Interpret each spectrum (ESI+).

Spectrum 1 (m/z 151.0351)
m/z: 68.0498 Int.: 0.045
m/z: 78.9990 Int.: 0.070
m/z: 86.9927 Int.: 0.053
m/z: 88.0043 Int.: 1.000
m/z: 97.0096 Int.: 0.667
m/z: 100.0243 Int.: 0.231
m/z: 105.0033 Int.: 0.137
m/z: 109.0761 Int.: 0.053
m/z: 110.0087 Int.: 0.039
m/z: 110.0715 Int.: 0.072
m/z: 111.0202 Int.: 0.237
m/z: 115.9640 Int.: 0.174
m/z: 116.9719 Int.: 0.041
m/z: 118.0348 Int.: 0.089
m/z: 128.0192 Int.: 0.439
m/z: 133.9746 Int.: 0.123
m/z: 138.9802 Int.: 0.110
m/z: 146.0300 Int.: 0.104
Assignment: Likely magnesium adduct ion: MgC5H7N2O2+. This scan alone may not settle the call. (p = 0.80). Elutes at 7.0 min.

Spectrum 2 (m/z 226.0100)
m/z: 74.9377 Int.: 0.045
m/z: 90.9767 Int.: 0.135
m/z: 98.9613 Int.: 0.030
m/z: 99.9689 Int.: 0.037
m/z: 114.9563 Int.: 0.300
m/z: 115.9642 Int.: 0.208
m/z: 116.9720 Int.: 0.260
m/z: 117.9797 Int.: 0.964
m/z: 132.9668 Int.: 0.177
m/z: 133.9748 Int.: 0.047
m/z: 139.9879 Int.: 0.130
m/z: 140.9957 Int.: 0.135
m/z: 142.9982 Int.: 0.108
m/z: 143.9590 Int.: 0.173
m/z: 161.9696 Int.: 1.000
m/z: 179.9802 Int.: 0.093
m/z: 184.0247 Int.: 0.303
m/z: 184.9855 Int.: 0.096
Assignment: Likely inorganic or metal-containing ion. (p = 0.80). Elutes at 7.0 min.

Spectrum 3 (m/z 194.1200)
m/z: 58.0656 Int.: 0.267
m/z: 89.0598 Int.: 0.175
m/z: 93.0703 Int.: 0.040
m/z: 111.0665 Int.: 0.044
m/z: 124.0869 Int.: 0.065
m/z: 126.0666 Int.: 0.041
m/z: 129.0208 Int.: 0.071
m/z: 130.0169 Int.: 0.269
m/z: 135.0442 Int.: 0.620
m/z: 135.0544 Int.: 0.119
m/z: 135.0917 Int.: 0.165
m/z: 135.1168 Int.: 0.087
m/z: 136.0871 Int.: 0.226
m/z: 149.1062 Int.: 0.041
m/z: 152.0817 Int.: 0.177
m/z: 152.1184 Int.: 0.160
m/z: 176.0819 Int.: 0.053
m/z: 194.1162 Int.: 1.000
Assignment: Small ions: 93.0703 C7H9+, 89.0598 C4H9O2+, 58.0656 C3H8N+. Elutes at 7.1 min.

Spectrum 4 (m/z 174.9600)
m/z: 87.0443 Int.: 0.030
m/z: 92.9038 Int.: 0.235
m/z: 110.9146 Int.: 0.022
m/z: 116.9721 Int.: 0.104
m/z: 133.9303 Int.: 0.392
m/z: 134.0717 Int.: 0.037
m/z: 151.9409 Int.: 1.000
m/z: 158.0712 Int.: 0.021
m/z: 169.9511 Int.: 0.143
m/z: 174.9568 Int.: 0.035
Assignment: Likely inorganic or metal-containing ion. (p = 0.80). Elutes at 7.1 min.

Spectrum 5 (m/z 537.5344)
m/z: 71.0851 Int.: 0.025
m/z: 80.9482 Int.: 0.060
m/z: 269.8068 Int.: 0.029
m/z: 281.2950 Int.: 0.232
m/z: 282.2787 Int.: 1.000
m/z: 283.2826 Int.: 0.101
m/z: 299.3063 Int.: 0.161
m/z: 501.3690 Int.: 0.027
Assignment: [M+H]+ of C34H68N2O2; a weak lead is N-[2-(hexadecanoylamino)ethyl]hexadecanamide, CCCCCCCCCCCCCCCC(=O)NCCNC(=O)CCCCCCCCCCCCCCC or something close to it. Likely class: Fatty Acyls. (p = 0.68). Elutes at 7.1 min.
Peaks:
- 299.3063 C18H39N2O+
- 282.2787 C18H36NO+
- 281.2950 C18H37N2+
Ranked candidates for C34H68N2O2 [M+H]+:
- N-[2-(hexadecanoylamino)ethyl]hexadecanamide, CCCCCCCCCCCCCCCC(=O)NCCNC(=O)CCCCCCCCCCCCCCC: 68%
- something else: 32%

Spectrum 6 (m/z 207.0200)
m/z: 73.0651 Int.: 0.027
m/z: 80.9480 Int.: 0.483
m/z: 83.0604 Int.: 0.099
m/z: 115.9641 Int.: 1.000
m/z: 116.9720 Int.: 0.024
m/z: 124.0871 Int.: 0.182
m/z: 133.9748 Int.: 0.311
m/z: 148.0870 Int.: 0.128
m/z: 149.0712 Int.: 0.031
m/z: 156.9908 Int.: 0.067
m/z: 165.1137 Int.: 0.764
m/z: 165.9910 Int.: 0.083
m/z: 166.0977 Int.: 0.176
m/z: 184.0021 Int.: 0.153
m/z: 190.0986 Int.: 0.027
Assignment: No annotation. Elutes at 7.1 min.

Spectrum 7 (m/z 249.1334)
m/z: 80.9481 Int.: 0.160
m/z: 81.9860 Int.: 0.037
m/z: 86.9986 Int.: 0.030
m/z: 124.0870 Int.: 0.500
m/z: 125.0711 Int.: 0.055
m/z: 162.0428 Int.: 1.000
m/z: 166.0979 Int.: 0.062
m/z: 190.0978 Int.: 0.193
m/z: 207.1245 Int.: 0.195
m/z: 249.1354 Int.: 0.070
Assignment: Small ions: 124.0870 C6H10N3+. Formula candidates: C12H17N4O2+ (score 0.19, explains 80%). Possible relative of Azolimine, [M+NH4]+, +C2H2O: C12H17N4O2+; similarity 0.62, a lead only. Elutes at 7.1 min.

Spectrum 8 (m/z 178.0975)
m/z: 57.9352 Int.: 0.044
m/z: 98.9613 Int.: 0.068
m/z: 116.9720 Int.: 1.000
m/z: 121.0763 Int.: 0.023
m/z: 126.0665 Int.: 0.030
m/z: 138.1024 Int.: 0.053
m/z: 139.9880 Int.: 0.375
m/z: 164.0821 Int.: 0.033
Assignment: Best ion formula, uncertain: C9H12N3O+. This scan alone may not settle the call. Some main peaks are unassigned, so the spectrum may be mixed. Elutes at 7.2 min.

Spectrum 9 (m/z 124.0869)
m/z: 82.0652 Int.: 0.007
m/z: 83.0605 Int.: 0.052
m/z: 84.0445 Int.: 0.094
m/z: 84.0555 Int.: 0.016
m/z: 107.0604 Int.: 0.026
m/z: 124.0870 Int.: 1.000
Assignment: Composition C6H10N3+; not identified further. Likely class: Diazines. (p = 1.00). Elutes at 7.2 min.
Peaks:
- 124.0870 precursor
- 107.0604 C6H7N2+ (loss of NH3)
- 84.0555 C3H6N3+ (loss of C3H4)
- 83.0605 C4H7N2+ (loss of C2H3N)
- 82.0652 C5H8N+ (loss of CH2N2)

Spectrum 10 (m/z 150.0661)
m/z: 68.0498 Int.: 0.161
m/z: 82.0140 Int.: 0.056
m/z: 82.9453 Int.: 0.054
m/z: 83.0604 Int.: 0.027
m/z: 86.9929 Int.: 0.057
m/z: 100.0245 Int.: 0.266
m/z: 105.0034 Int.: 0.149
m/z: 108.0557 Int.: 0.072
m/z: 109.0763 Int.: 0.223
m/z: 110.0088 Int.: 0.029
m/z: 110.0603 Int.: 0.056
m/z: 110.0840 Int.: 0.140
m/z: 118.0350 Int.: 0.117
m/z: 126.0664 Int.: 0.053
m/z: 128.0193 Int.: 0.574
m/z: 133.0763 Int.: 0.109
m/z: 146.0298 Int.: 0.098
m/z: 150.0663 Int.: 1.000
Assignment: Composition C7H8N3O+; not identified further. This scan alone may not settle the call. Elutes at 7.2 min.

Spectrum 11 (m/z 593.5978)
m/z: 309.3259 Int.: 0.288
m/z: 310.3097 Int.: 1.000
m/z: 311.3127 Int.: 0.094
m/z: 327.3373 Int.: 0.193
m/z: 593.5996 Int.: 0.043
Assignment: Likely CCCCCCCCCCCCCCCCCC(=O)NCCNC(=O)CCCCCCCCCCCCCCCCC or a close isomer (C38H76N2O2, [M+H]+). Likely class: Fatty Acyls. (p = 0.75). Elutes at 7.2 min.
Peaks:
- 593.5996 precursor
- 327.3373 C20H43N2O+
- 310.3097 C20H40NO+
- 309.3259 C20H41N2+
Ranked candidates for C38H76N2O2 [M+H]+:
- CCCCCCCCCCCCCCCCCC(=O)NCCNC(=O)CCCCCCCCCCCCCCCCC: 75%
- something else: 25%

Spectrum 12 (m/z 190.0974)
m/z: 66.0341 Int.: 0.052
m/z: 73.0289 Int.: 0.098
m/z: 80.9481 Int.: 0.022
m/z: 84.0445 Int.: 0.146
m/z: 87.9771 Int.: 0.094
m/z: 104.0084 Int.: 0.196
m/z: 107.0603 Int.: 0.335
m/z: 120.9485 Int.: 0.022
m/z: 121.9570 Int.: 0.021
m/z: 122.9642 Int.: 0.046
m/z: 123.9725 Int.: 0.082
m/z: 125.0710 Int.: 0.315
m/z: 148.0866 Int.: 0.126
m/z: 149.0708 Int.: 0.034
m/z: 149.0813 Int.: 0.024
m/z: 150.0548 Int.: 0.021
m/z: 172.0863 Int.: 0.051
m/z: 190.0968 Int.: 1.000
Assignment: Best ion formula, uncertain: C10H12N3O+. (p = 0.66). Elutes at 7.2 min.
Peaks:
- 190.0968 precursor
- 172.0863 C10H10N3+ (loss of H2O)
- 149.0708 C8H9N2O+ (loss of C2H3N)
- 148.0866 C8H10N3+ (loss of C2H2O)
- 125.0710 C6H9N2O+ (loss of C4H3N)
- 107.0603 C6H7N2+ (loss of C4H5NO)
- 84.0445 C4H6NO+
- 66.0341 C4H4N+
Ranked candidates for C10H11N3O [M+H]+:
- Cc1cc(C)n2c(=O)cc(C)nc2n1 (in silico): 11%
- something else: 89%

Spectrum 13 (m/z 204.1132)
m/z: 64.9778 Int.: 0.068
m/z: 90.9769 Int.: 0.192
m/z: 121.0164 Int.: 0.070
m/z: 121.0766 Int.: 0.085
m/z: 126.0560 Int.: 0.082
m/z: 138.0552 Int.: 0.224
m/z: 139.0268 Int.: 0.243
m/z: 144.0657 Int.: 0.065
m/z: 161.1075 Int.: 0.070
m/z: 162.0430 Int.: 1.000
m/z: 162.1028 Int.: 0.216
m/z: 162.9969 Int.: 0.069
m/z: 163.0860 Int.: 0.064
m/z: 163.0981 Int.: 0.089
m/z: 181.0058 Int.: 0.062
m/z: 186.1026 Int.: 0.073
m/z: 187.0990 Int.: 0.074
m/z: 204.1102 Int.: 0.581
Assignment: Neutral losses: C2H2O to 162.1028. Small ions: 161.1075 C10H13N2+, 121.0766 C7H9N2+. Elutes at 7.2 min.

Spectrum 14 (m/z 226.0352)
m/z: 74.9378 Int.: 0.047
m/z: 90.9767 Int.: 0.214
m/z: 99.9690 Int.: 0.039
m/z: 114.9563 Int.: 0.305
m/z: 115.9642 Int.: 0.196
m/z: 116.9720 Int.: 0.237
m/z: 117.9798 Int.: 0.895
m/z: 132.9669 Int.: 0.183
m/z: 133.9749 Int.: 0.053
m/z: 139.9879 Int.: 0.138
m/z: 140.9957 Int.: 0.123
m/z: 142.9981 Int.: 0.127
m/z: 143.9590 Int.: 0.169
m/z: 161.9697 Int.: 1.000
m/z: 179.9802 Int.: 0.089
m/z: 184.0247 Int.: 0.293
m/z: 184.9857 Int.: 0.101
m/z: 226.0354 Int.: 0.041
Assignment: Likely inorganic or metal-containing ion. This scan alone may not settle the call. (p = 0.78). Elutes at 7.2 min.

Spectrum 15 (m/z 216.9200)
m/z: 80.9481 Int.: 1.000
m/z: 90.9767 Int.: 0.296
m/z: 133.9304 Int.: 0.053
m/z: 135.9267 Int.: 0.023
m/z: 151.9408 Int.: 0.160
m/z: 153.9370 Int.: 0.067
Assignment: Likely inorganic or metal-containing ion. (p = 0.80). Elutes at 7.2 min.

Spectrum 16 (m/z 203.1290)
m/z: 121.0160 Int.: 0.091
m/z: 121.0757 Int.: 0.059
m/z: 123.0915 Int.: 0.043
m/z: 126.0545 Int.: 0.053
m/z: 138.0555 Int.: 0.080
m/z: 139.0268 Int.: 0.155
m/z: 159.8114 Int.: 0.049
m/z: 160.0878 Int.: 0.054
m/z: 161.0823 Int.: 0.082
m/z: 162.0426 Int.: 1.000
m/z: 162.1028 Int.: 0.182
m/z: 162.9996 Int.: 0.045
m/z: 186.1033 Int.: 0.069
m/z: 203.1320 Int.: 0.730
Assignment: Small ions: 121.0757 C7H9N2+. Elutes at 7.3 min.

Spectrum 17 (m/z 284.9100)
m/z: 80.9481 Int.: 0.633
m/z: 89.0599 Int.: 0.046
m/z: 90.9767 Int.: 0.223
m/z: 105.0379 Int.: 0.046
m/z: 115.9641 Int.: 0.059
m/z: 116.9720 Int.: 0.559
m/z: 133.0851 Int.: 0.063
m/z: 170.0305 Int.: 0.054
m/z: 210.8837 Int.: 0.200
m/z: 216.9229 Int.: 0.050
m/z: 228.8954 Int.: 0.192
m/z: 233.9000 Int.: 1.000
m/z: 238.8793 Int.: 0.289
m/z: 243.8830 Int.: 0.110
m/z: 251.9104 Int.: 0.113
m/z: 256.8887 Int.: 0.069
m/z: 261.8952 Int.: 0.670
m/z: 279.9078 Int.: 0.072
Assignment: Likely inorganic or metal-containing ion. (p = 0.80). Elutes at 7.3 min.

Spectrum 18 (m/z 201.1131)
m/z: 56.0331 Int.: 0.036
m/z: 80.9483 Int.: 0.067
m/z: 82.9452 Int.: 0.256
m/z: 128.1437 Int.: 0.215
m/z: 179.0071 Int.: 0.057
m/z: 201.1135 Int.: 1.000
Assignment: Composition C10H17O4+; not identified further. Possibly formed in the source. Elutes at 7.3 min.

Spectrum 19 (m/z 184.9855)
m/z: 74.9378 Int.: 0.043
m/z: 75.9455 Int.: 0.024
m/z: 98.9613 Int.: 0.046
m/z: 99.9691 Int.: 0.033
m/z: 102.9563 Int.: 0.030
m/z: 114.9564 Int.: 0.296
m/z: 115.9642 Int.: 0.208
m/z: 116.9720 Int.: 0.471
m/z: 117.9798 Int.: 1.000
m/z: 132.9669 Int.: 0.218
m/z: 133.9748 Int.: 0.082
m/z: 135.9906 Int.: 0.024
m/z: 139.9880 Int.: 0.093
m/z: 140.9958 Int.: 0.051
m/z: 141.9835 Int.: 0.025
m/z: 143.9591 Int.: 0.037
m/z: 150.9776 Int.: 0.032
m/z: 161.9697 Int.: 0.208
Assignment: Likely inorganic or metal-containing ion. (p = 0.80). Elutes at 7.3 min.

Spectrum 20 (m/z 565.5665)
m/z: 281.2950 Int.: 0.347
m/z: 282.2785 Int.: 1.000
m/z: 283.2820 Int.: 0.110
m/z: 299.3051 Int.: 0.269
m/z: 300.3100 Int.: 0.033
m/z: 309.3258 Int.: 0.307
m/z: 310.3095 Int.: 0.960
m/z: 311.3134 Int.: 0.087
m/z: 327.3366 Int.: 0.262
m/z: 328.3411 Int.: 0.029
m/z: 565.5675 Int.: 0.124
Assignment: Likely N-[2-(hexadecanoylamino)ethyl]octadecanamide, CCCCCCCCCCCCCCCCCC(=O)NCCNC(=O)CCCCCCCCCCCCCCC or a close isomer (C36H72N2O2, [M+H]+). Likely class: Fatty Acyls. (p = 0.73). Elutes at 7.3 min.
Peaks:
- 565.5675 precursor
- 327.3366 C20H43N2O+
- 310.3095 C20H40NO+
- 309.3258 C20H41N2+
- 299.3051 C18H39N2O+
- 282.2785 C18H36NO+
- 281.2950 C18H37N2+
Ranked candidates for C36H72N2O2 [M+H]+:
- N-[2-(hexadecanoylamino)ethyl]octadecanamide, CCCCCCCCCCCCCCCCCC(=O)NCCNC(=O)CCCCCCCCCCCCCCC: 73%
- something else: 27%

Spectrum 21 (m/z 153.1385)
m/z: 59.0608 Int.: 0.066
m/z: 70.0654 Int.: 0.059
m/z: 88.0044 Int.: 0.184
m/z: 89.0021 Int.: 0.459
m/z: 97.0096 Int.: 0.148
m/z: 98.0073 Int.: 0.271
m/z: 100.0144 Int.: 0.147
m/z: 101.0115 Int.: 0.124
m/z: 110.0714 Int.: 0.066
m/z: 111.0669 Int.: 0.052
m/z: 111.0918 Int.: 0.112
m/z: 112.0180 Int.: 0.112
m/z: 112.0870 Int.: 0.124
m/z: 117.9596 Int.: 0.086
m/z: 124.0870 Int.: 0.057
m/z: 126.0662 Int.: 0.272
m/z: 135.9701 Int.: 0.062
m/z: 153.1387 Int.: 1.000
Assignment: Best ion formula, uncertain: C9H17N2+. This scan alone may not settle the call. Elutes at 7.3 min.

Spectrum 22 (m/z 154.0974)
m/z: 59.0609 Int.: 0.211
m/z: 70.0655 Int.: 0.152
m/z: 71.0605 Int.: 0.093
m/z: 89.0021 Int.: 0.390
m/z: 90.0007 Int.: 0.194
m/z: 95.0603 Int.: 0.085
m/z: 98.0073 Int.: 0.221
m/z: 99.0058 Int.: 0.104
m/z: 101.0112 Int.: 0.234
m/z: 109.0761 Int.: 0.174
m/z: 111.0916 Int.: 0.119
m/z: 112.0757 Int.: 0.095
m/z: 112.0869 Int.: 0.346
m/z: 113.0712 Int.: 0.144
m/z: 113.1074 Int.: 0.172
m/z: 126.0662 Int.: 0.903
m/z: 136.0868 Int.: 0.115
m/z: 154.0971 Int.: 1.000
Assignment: Ion C7H12N3O+, likely [M+H]+ of C7H11N3O; structure open. (p = 0.86). Elutes at 7.3 min.
Peaks:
- 154.0971 precursor
- 136.0868 C7H10N3+ (loss of H2O)
- 126.0662 C5H8N3O+ (loss of C2H4)
- 113.0712 C5H9N2O+ (loss of C2H3N)
- 112.0869 C5H10N3+ (loss of C2H2O)
- 112.0757 C6H10NO+ (loss of CH2N2)
- 111.0916 C6H11N2+ (loss of HNCO)
- 109.0761 C6H9N2+ (loss of CH3NO)
- 95.0603 C5H7N2+ (loss of C2H5NO)
- 71.0605 C3H7N2+ (loss of C4H5NO)
- 70.0655 C4H8N+ (loss of C3H4N2O)
- 59.0609 C2H7N2+ (loss of C5H5NO)
Ranked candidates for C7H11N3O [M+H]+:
- N-Acetylhistamine, CC(=O)NCCc1c[nH]cn1: 34%
- something else: 66%

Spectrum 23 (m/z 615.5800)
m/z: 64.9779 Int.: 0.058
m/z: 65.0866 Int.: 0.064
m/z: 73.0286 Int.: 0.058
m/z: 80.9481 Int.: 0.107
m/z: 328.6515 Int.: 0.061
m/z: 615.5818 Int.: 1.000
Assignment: Likely inorganic or metal-containing ion. (p = 0.65). Elutes at 7.3 min.

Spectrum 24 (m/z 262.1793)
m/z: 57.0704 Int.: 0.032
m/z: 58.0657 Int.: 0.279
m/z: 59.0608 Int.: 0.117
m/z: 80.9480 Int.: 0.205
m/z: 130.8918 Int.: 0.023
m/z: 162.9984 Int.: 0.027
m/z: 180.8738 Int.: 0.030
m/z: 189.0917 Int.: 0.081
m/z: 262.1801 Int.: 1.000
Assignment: Best ion formula, uncertain: C16H24NO2+. This scan alone may not settle the call. (p = 0.70). Elutes at 7.4 min.
Peaks:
- 262.1801 precursor
- 189.0917 C12H13O2+ (loss of C4H11N)
- 58.0657 C3H8N+
- 57.0704 C4H9+
Ranked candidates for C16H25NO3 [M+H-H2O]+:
- Axomadol, COc1cccc(C2(O)CC(O)CCC2CN(C)C)c1: 26%
- something else: 74%

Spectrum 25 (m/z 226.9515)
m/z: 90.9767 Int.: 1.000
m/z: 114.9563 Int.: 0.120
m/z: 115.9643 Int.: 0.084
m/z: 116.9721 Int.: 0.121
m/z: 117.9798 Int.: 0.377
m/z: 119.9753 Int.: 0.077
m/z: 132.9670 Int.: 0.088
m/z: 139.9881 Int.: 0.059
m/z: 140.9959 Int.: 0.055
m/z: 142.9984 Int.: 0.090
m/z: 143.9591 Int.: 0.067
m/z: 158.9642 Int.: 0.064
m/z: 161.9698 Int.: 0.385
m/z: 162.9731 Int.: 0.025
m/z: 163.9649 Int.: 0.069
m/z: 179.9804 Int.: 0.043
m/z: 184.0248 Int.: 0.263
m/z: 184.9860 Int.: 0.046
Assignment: Likely inorganic or metal-containing ion. (p = 0.80). Elutes at 7.4 min.

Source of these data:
Source given for the study: environmental samples
MS platform: Q Exactive
Preparation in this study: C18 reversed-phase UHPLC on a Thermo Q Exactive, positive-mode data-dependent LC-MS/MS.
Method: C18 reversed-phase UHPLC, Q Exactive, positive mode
Study: EMP 500 Metabolomics
Tags: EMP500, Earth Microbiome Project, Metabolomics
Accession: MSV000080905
